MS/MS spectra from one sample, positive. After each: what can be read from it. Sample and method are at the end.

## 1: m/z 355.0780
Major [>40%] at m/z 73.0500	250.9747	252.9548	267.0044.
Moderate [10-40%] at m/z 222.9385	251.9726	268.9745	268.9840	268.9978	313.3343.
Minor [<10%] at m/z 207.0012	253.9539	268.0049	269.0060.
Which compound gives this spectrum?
Likely inorganic or metal-containing ion. This scan alone may not settle the call. Retention 796 s.

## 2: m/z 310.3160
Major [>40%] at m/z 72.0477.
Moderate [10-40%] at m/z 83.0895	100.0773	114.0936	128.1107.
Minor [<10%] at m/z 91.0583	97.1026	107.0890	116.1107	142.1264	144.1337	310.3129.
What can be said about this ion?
Tentative composition C20H40NO+. This scan alone may not settle the call. Much of the strong signal is not assigned to this ion. Retention 706 s.

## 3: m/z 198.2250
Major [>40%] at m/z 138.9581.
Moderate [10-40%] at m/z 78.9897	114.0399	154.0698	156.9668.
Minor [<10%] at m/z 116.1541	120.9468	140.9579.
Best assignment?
Likely inorganic or metal-containing ion. Retention 419 s.

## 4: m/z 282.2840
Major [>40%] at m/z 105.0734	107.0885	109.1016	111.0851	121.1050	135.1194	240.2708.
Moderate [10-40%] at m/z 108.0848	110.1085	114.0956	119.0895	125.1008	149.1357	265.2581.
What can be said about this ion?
The ion is C18H36NO+. This scan alone may not settle the call. Much of the strong signal is not assigned to this ion. Retention 565 s.
